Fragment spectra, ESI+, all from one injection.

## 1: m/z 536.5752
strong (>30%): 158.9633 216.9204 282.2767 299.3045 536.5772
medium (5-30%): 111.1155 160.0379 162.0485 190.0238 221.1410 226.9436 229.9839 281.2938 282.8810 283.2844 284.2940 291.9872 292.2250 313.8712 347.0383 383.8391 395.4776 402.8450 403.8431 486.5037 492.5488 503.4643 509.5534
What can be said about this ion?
Tentative composition C36H74NO+. A better scan would help confirm this. Some main peaks are unassigned, so the spectrum may be mixed. Elutes at 12.2 min.

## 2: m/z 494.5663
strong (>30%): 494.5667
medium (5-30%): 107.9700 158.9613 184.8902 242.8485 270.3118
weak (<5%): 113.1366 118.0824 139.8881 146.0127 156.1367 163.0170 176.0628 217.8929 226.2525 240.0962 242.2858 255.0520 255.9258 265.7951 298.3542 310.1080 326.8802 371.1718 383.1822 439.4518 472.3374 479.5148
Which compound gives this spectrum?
Tentative composition C34H72N+. Elutes at 10.2 min.

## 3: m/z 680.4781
strong (>30%): 495.2645 [C30H40O4P+ loss of C12H27N] 551.3283 [C34H48O4P+ loss of C8H19N] 552.3282 607.3888 [C38H56O4P+ loss of C4H11N] 608.3925 663.4495 [C42H64O4P+ loss of NH3] 664.4567 [C42H65O4P+•]
medium (5-30%): 439.2030 [C26H32O4P+] 440.2047 496.2679 497.2728 553.3334 609.3992 665.4514
weak (<5%): 107.9697 216.9213 226.9477 242.9282 270.9788 352.9153 363.1761 383.1496 404.6781 441.2022 495.1840 560.5083 608.4609 610.3989
Annotation?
Likely Tris(2,4-di-tert-butylphenyl)phosphate, CC(C)(C)c1ccc(OP(=O)(Oc2ccc(C(C)(C)C)cc2C(C)(C)C)Oc2ccc(C(C)(C)C)cc2C(C)(C)C)c(C(C)(C)C)c1 (C42H63O4P, [M+NH4]+). Elutes at 12.6 min.
Candidates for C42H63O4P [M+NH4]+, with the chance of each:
82% Tris(2,4-di-tert-butylphenyl)phosphate, CC(C)(C)c1ccc(OP(=O)(Oc2ccc(C(C)(C)C)cc2C(C)(C)C)Oc2ccc(C(C)(C)C)cc2C(C)(C)C)c(C(C)(C)C)c1
18% not listed

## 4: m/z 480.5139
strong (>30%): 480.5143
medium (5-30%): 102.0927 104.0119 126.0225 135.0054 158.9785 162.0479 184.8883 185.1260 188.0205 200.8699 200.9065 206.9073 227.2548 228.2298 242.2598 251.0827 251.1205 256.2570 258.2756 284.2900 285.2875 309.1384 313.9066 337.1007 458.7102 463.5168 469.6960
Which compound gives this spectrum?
Tentative composition C32H66NO+. Some main peaks are unassigned, so the spectrum may be mixed. Elutes at 11.6 min.

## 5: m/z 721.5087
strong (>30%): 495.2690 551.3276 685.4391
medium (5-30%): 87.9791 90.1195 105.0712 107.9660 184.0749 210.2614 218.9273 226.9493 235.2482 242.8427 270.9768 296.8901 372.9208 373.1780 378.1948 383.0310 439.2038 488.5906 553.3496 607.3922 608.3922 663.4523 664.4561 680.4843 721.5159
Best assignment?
Tentative composition C44H70N2O4P+. Another ion of the same compound would help confirm this. Elutes at 12.6 min.

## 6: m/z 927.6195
strong (>30%): 464.3130
medium (5-30%): 173.0211 [C3H10O6P+] 209.0143 216.1441 280.1560 [C15H22NO4+] 293.2978 295.1788 324.3397 338.2001 [C15H34NO3P2+] 390.2686 446.3018 [C23H45NO5P+] 464.1760 465.3166 466.3184 467.3508 467.7634 468.0902 519.3649 544.4463 [C31H63NO4P+] 545.3417 550.2645 570.3405 606.6267 663.2972 693.3925 797.1133 871.0005 923.0150
What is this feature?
A weak lead: LPE O-18:2, C23H46NO6P, [2M+H]+. Another ion of the same compound would help confirm this. Elutes at 7.0 min.

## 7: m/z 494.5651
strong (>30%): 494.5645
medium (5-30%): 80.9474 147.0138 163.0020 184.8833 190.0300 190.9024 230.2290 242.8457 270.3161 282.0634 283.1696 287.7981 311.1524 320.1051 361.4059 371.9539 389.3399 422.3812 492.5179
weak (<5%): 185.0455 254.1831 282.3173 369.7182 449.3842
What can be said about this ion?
Tentative composition C34H72N+. A better scan would help confirm this. Elutes at 11.4 min.

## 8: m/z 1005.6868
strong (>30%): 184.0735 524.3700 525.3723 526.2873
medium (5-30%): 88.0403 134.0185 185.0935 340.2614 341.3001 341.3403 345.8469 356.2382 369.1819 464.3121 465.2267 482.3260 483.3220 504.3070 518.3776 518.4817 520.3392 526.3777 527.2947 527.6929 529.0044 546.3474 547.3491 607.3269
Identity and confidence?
Low-mass fragments fit 88.0403 C3H6NO2+. Elutes at 7.3 min.

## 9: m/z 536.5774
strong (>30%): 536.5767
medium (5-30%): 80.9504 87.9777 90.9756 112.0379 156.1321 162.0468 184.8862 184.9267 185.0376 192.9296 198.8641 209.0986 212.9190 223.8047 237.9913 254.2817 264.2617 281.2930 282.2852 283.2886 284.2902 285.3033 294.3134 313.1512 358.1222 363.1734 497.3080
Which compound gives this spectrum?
Tentative composition C36H74NO+. A better scan would help confirm this. Elutes at 11.6 min.

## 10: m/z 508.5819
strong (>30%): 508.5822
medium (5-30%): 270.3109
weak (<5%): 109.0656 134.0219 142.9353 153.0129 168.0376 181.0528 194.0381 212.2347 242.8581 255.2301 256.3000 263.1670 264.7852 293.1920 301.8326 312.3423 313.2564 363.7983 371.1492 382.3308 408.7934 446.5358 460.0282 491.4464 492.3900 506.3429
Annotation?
Tentative composition C35H74N+. A better scan would help confirm this. Elutes at 10.4 min.

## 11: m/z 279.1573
strong (>30%): 149.0229 [C8H5O3+ loss of C8H18O]
medium (5-30%): 93.0335 [C6H5O+ loss of C10H18O3] 102.0928 104.1032 117.0669 121.0306 125.0003 128.0615 129.0691 [C10H9+ loss of C6H14O4] 136.9282 150.0238 151.0272 153.0666 154.9476 172.9507 178.9920 179.1024 184.0701 190.9623 191.0899 192.0986 193.0945 201.0419 203.0879 204.0919 217.1010 218.1075 233.1393
What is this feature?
Ion C16H23O4+, likely [M+H]+ of C16H22O4; structure open. Elutes at 7.3 min.
Candidates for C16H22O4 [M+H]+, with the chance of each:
24% Dibutyl phthalate, CCCCOC(=O)c1ccccc1C(=O)OCCCC
6% Octyl hydrogen phthalate, CCCCCCCCOC(=O)c1ccccc1C(=O)O
5% Diisobutyl phthalate, CC(C)COC(=O)c1ccccc1C(=O)OCC(C)C
65% not listed

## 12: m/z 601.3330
strong (>30%): 341.3044 [C21H41O3+]
medium (5-30%): 83.0581 98.9856 104.1113 109.1052 110.0725 155.0122 163.0534 [C13H7+] 165.1610 184.0705 184.1403 208.0013 227.1951 234.9672 252.9543 258.1150 261.0327 267.2682 [C18H35O+] 280.9389 293.0144 315.1938 339.2887 [C21H39O3+] 342.3057 343.3095 352.1570 376.8921 397.9292 405.1311
Best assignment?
A weak lead: LPI 18:0, C27H53O12P, [M+H]+. Elutes at 7.2 min.

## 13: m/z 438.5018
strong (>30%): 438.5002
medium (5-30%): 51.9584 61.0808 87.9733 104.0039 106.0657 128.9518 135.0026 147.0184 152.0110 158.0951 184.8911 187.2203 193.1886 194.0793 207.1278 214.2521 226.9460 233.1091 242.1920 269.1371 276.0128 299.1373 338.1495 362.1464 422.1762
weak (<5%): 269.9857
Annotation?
Tentative composition C30H64N+. A better scan would help confirm this. Elutes at 10.8 min.

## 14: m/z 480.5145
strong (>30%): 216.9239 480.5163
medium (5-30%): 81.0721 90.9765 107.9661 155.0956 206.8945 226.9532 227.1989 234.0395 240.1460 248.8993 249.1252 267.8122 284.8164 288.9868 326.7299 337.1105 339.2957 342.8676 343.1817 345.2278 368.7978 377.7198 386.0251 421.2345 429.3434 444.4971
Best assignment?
Tentative composition C32H66NO+. A better scan would help confirm this. Some main peaks are unassigned, so the spectrum may be mixed. Elutes at 11.6 min.

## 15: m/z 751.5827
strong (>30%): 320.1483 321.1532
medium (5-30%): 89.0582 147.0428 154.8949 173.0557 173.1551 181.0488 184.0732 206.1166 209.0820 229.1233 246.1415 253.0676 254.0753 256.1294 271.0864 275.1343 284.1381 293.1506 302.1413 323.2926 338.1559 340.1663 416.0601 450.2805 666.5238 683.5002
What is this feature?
Ranked ion formulas (unconfirmed): C43H79N2O8+ (80% of fragment height). Elutes at 11.4 min.

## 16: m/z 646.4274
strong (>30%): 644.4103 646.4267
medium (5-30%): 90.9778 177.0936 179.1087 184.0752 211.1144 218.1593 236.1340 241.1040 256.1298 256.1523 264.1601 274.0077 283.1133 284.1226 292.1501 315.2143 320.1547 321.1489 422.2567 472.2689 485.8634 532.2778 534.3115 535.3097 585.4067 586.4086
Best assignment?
Losses from the precursor: C2H4O2 to 586.4086. Elutes at 9.5 min.

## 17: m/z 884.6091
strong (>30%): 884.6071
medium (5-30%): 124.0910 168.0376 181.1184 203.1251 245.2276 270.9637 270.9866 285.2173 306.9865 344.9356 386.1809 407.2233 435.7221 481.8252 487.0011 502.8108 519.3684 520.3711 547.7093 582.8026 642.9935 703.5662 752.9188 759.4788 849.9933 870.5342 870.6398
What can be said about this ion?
Composition C46H87NNaO13+; not identified further. Another ion of the same compound would help confirm this. Elutes at 10.4 min.

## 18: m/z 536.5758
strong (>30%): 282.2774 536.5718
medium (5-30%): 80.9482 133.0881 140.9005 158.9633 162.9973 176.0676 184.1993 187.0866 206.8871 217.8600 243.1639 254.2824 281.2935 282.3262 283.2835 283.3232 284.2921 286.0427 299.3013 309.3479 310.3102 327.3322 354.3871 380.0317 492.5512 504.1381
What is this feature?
Ranked ion formulas (unconfirmed): C36H74NO+ (37% of fragment height). Elutes at 12.2 min.

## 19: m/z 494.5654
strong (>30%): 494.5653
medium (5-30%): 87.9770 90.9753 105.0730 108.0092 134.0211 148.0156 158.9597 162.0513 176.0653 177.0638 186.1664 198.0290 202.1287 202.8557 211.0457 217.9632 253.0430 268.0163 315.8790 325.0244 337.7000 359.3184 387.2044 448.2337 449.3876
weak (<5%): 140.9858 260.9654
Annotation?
Tentative composition C34H72N+. A better scan would help confirm this. Elutes at 10.7 min.

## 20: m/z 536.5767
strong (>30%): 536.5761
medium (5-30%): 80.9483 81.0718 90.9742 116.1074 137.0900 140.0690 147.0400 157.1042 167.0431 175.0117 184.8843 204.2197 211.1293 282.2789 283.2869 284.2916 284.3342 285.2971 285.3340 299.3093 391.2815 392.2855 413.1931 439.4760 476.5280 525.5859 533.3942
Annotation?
Tentative composition C36H74NO+. Elutes at 9.8 min.

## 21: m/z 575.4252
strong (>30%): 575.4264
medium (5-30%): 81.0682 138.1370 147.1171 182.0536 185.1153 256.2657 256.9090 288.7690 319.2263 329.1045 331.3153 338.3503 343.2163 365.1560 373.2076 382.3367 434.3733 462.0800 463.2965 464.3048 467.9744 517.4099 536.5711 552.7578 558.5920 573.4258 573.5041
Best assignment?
Tentative composition C33H60NaO6+. A better scan would help confirm this. Elutes at 11.5 min.

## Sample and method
Organism or sample type: Homo sapiens
MS platform: maXis
Preparation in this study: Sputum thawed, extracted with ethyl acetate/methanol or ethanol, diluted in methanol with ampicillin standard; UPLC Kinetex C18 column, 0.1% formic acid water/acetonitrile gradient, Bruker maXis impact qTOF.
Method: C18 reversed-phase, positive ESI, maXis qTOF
Material: sputum
Data set: Cross Sectional CF Sputum Samples
Tags: cystic fibrosis, sputum
